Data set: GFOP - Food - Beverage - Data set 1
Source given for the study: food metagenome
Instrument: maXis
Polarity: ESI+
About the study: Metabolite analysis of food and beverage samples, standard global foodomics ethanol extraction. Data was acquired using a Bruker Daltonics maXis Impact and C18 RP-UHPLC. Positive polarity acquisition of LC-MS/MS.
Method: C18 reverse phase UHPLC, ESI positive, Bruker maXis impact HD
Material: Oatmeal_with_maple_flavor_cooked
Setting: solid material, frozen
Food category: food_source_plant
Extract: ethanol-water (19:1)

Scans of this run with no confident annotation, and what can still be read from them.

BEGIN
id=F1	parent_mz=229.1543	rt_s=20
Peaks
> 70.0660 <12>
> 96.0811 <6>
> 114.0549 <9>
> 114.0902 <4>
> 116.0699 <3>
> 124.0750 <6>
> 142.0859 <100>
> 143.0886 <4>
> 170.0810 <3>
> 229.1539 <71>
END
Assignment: [M]+ of C11H21N2O3; best candidate, uncertain: Tmap, CC(C(=O)N1CCCC1C(=O)[O-])[N+](C)(C)C.
Peak assignments: 229.1539 precursor; 142.0859 C7H12NO2+; 124.0750 C7H10NO+; 114.0549 C5H8NO2+; 96.0811 C6H10N+; 70.0660 C4H8N+
Possible structures (probability): Tmap, CC(C(=O)N1CCCC1C(=O)[O-])[N+](C)(C)C as [M]+ 69%; C[N+](C)(C)CCC(=O)N1CCCC1C(=O)O as [M]+ (in silico) 3%; other 28%

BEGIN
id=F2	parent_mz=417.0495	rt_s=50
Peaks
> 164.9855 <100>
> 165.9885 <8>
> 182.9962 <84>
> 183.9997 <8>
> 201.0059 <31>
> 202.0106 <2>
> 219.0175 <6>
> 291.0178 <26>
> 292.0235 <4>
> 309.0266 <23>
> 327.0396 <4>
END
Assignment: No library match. Ranked ion formulas (unconfirmed): C17H13N4O7S+ 0.20.

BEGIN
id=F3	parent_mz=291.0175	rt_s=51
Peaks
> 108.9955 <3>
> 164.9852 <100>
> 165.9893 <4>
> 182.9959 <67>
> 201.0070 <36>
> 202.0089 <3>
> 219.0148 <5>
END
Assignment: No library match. Ranked ion formulas (unconfirmed): C10H11O8S+ 0.20.

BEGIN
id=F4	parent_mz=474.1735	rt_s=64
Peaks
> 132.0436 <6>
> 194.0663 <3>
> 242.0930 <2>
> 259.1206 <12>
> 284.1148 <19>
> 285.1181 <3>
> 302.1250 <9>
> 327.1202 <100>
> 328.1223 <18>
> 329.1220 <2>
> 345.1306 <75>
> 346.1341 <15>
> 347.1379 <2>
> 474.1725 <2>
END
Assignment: [M+H]+ of C20H23N7O7, probably Folinic acid, Nc1nc(=O)c2c([nH]1)NCC(CNc1ccc(C(=O)NC(CCC(=O)O)C(=O)O)cc1)N2C=O. Class: Carboxylic acids and derivatives.
Peak assignments: 474.1725 precursor; 345.1306 C15H17N6O4+; 327.1202 C15H15N6O3+; 302.1250 C14H16N5O3+; 284.1148 C14H14N5O2+; 259.1206 C15H17NO3+•; 132.0436 C8H6NO+
Possible structures for C20H23N7O7 [M+H]+ (probability): Folinic acid, Nc1nc(=O)c2c([nH]1)NCC(CNc1ccc(C(=O)NC(CCC(=O)O)C(=O)O)cc1)N2C=O 75%; CN1C(=O)c2nc(N)nc(=O)n2CC1CNc1ccc(C(=O)NC(CCC(=O)O)C(=O)O)cc1 5%; 10-Formyltetrahydrofolate, Nc1nc2c(c(=O)[nH]1)NC(CN(C=O)c1ccc(C(=O)NC(CCC(=O)O)C(=O)O)cc1)CN2 3%; other 17%

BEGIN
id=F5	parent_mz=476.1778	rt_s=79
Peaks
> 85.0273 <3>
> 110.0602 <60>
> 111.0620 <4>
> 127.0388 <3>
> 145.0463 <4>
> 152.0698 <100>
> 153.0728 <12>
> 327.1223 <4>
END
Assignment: C20H30NO12+; most likely C20H29NO12 as [M+H]+. No structure assigned.
Peak assignments: 327.1223 C19H19O5+; 152.0698 C8H10NO2+; 110.0602 C6H8NO+

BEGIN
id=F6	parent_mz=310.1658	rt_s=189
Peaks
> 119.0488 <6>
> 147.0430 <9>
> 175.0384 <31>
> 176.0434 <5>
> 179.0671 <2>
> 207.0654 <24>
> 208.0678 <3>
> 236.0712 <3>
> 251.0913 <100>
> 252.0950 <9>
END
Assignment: Best ion formula, uncertain: C16H24NO5+. A better scan would help confirm this.
Peak assignments: 251.0913 C13H15O5+; 207.0654 C11H11O4+; 147.0430 C9H7O2+; 119.0488 C8H7O+

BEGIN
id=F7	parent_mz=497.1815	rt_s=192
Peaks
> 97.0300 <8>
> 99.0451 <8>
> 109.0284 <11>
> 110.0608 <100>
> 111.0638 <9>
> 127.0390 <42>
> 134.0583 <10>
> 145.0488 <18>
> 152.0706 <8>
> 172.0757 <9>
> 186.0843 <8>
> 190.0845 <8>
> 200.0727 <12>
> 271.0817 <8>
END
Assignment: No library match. Formula: undetermined. By mass alone: 152.0706 C8H10NO2+, 127.0390 C6H7O3+, 109.0284 C6H5O2+.

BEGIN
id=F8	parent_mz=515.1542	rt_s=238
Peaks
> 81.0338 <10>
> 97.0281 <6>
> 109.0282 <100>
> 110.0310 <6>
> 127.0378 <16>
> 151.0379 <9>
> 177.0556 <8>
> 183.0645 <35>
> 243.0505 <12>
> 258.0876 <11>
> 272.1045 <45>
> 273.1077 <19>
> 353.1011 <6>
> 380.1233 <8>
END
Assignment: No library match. Formula: undetermined. By mass alone: 109.0282 C6H5O2+, 97.0281 C5H5O2+, 81.0338 C5H5O+.

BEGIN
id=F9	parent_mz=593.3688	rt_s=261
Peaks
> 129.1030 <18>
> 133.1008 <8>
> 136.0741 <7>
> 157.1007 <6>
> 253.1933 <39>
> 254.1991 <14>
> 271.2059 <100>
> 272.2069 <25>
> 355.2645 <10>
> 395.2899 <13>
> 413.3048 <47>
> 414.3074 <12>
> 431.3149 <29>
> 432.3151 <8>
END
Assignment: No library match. Formula: undetermined. Precursor loses C6H10O5 to 431.3149, C6H12O6 to 413.3048. By mass alone: 157.1007 C12H13+, 133.1008 C10H13+.

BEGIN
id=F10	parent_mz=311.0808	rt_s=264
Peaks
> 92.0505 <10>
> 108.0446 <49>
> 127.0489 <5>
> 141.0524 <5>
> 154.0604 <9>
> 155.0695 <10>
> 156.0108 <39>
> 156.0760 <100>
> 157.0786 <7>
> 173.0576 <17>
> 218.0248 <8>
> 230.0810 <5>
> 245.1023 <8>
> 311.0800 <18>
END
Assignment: [M+H]+ of C12H14N4O4S, probably Sulfadimethoxine, COc1cc(NS(=O)(=O)c2ccc(N)cc2)nc(OC)n1. Class: Benzene and substituted derivatives.
Peak assignments: 311.0800 precursor; 245.1023 C12H13N4O2+; 173.0576 C9H7N3O+•; 156.0760 C6H10N3O2+; 156.0108 C6H6NO2S+; 155.0695 C8H11O3+; 154.0604 C6H8N3O2+; 108.0446 C6H6NO+
Possible structures for C12H14N4O4S [M+H]+ (probability): Sulfadimethoxine, COc1cc(NS(=O)(=O)c2ccc(N)cc2)nc(OC)n1 78%; sulphamoprine, COc1cc(OC)nc(NS(=O)(=O)c2ccc(N)cc2)n1 9%; Sulfadoxine, COc1ncnc(NS(=O)(=O)c2ccc(N)cc2)c1OC 5%; other 8%

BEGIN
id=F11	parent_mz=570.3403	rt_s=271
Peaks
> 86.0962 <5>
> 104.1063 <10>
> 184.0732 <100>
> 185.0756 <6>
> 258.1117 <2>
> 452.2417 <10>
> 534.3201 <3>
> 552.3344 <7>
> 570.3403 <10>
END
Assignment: A weak lead: LPC 18:1;O3, C26H52NO10P, [M+H]+.
Peak assignments: 570.3403 precursor; 452.2417 C20H39NO8P+; 184.0732 C5H15NO4P+; 104.1063 C5H14NO+; 86.0962 C5H12N+

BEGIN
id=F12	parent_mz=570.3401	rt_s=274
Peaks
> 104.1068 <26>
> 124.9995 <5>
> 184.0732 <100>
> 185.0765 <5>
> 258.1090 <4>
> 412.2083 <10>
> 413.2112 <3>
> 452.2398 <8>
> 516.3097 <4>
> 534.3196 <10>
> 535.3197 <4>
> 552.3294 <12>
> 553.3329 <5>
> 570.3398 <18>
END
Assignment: A weak lead: LPC 18:1;O3, C26H52NO10P, [M+H]+.
Peak assignments: 570.3398 precursor; 552.3294 C26H51NO9P+; 534.3196 C26H49NO8P+; 452.2398 C20H39NO8P+; 412.2083 C17H35NO8P+; 184.0732 C5H15NO4P+; 124.9995 C2H6O4P+; 104.1068 C5H14NO+

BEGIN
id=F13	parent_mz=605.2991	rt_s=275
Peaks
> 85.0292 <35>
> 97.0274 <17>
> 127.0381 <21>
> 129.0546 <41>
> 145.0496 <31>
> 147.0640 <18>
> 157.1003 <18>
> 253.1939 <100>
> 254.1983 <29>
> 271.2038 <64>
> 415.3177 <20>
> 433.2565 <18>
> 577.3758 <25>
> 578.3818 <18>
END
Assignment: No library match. Formula: undetermined. By mass alone: 145.0496 C6H9O4+, 129.0546 C6H9O3+.

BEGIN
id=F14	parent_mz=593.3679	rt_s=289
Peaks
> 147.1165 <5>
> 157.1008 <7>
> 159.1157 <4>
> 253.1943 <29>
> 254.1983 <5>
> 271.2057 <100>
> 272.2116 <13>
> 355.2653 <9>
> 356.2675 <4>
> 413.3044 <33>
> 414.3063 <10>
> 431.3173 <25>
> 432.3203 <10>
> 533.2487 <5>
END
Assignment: [M+H]+ of C33H52O9; a weak lead is CC1C2C(CC3C4CC=C5CC(O)CCC5(C)C4CCC32C)OC12CCC(C)(COC1OC(CO)C(O)C(O)C1O)O2 or something close to it. Class: Steroids and steroid derivatives.
Peak assignments: 413.3044 C27H41O3+; 271.2057 C19H27O+; 253.1943 C19H25+; 157.1008 C12H13+; 147.1165 C11H15+

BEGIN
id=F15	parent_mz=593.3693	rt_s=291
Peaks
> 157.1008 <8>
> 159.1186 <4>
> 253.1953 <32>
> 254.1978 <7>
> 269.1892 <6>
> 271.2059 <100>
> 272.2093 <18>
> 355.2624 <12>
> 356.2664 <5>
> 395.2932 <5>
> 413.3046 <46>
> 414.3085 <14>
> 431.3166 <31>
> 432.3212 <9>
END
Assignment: [M+H]+ of C33H52O9; a weak lead is CC1C2C(CC3C4CC=C5CC(O)CCC5(C)C4CCC32C)OC12CCC(C)(COC1OC(CO)C(O)C(O)C1O)O2 or something close to it. Class: Steroids and steroid derivatives.
Peak assignments: 431.3166 C27H43O4+; 413.3046 C27H41O3+; 395.2932 C27H39O2+; 355.2624 C24H35O2+; 271.2059 C19H27O+; 269.1892 C19H25O+; 253.1953 C19H25+; 157.1008 C12H13+

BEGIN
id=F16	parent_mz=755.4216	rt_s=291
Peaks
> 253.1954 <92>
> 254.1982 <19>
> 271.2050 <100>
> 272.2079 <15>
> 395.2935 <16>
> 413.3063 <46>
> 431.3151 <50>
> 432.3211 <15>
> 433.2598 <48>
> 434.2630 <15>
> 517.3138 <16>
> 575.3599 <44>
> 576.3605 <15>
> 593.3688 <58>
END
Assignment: [M+H]+ of C39H62O14; a weak lead is CC1C2C(CC3C4CC=C5CC(OC6OC(CO)C(O)C(O)C6O)CCC5(C)C4CCC32C)OC12CCC(C)(COC1OC(CO)C(O)C(O)C1O)O2 or something close to it. Class: Steroids and steroid derivatives.
Peak assignments: 593.3688 C33H53O9+; 575.3599 C33H51O8+; 517.3138 C30H45O7+; 433.2598 C25H37O6+; 431.3151 C27H43O4+; 413.3063 C27H41O3+; 395.2935 C27H39O2+; 271.2050 C19H27O+; 253.1954 C19H25+
Possible structures for C39H62O14 [M+H]+ (probability): CC1C2C(CC3C4CC=C5CC(OC6OC(CO)C(O)C(O)C6O)CCC5(C)C4CCC32C)OC12CCC(C)(COC1OC(CO)C(O)C(O)C1O)O2 24%; C=C(CCC1(O)OC2CC3C4CC=C5CC(OC6OC(CO)C(O)C(O)C6O)CCC5(C)C4CCC3(C)C2C1C)COC1OC(CO)C(O)C(O)C1O (in silico) 9%; other 67%

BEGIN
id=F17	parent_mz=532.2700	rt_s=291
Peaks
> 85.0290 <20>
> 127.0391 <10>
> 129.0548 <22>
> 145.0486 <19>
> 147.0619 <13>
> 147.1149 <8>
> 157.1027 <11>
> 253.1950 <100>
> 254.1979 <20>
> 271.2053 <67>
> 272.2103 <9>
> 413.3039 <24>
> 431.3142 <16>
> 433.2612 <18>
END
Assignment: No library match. Formula: undetermined. By mass alone: 129.0548 C6H9O3+, 127.0391 C6H7O3+, 85.0290 C4H5O2+.

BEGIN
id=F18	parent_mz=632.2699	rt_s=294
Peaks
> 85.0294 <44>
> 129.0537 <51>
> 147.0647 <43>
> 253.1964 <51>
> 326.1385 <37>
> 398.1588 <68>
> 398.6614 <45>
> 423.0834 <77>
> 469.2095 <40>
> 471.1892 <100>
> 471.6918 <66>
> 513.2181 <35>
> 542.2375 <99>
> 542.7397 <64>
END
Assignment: Best ion formula, uncertain: C32H42NO12+. This ion alone may not settle the call.

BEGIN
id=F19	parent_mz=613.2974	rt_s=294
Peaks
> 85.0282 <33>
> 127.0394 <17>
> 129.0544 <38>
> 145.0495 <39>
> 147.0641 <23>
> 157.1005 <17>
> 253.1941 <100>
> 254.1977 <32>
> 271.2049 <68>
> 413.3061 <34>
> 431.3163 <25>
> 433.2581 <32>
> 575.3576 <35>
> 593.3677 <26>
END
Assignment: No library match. Formula: undetermined. By mass alone: 157.1005 C12H13+, 145.0495 C6H9O4+, 129.0544 C6H9O3+, 127.0394 C6H7O3+, 85.0282 C4H5O2+.

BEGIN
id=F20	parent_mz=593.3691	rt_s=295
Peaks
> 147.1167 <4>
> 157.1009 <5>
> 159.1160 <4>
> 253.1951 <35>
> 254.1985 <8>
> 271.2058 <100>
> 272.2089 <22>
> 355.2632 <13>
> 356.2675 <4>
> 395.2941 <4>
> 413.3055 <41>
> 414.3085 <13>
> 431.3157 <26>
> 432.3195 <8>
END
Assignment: [M+H]+ of C33H52O9; a weak lead is CC1C2C(CC3C4CC=C5CC(O)CCC5(C)C4CCC32C)OC12CCC(C)(COC1OC(CO)C(O)C(O)C1O)O2 or something close to it. Class: Steroids and steroid derivatives.
Peak assignments: 431.3157 C27H43O4+; 413.3055 C27H41O3+; 395.2941 C27H39O2+; 355.2632 C24H35O2+; 271.2058 C19H27O+; 253.1951 C19H25+; 157.1009 C12H13+; 147.1167 C11H15+

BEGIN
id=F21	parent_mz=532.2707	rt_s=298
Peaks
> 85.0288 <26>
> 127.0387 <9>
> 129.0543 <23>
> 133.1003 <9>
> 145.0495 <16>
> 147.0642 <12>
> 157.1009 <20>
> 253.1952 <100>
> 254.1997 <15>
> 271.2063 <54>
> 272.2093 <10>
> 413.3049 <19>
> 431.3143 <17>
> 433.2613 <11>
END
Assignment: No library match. Formula: undetermined. By mass alone: 157.1009 C12H13+, 145.0495 C6H9O4+, 129.0543 C6H9O3+, 127.0387 C6H7O3+, 85.0288 C4H5O2+.

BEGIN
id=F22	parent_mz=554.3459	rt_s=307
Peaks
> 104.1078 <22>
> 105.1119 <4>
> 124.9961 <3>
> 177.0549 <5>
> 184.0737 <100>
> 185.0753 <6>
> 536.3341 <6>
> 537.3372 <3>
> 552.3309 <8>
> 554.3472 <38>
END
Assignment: C26H53NO9P+; most likely C26H52NO9P as [M+H]+. No structure assigned. Class: Glycerophospholipids.
Peak assignments: 554.3472 precursor; 536.3341 C26H51NO8P+; 184.0737 C5H15NO4P+; 177.0549 C10H9O3+; 104.1078 C5H14NO+
Possible structures for C26H52NO9P [M+H]+ (probability): CC(=O)OC(COCCCCCCCCCCCCCCCC(=O)O)COP(=O)([O-])OCC[N+](C)(C)C 9%; other 91%

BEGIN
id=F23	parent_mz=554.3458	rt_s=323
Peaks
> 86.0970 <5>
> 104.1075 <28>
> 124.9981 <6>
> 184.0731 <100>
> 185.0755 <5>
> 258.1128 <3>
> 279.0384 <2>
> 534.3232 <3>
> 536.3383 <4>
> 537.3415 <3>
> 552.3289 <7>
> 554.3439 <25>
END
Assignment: C26H53NO9P+; most likely C26H52NO9P as [M+H]+. No structure assigned. Class: Glycerophospholipids.
Peak assignments: 554.3439 precursor; 184.0731 C5H15NO4P+; 104.1075 C5H14NO+; 86.0970 C5H12N+
Possible structures for C26H52NO9P [M+H]+ (probability): CC(=O)OC(COCCCCCCCCCCCCCCCC(=O)O)COP(=O)([O-])OCC[N+](C)(C)C 9%; other 91%

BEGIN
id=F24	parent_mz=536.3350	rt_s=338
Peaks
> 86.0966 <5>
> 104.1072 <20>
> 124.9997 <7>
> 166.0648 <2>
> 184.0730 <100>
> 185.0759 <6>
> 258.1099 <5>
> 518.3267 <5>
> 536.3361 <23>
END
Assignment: A weak lead: LPC 18:2;O, C26H50NO8P, [M+H]+.
Peak assignments: 536.3361 precursor; 258.1099 C8H21NO6P+; 184.0730 C5H15NO4P+; 124.9997 C2H6O4P+; 104.1072 C5H14NO+; 86.0966 C5H12N+

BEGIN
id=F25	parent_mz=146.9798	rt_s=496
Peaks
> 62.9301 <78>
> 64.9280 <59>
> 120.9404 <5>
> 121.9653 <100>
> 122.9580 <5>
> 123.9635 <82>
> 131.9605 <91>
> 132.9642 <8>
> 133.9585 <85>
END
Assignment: Reads as inorganic or metal-containing ion.

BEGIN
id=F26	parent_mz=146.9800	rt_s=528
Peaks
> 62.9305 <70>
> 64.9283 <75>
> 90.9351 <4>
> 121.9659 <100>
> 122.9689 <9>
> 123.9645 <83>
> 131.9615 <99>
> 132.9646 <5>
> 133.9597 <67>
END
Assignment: Reads as inorganic or metal-containing ion.

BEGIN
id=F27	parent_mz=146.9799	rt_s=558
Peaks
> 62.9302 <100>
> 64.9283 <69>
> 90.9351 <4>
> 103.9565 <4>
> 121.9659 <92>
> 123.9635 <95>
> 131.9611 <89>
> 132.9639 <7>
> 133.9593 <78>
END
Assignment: Reads as inorganic or metal-containing ion.

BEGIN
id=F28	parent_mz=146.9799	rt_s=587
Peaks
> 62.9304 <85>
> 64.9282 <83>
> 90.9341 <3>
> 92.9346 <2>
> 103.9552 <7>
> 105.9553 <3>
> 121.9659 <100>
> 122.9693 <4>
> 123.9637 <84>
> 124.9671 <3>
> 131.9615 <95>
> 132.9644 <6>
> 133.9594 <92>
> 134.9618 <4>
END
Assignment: Reads as inorganic or metal-containing ion.

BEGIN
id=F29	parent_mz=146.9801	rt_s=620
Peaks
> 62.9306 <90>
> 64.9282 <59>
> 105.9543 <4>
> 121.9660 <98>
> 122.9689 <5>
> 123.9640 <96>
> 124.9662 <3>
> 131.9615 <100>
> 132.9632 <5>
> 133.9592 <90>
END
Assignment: Reads as inorganic or metal-containing ion.
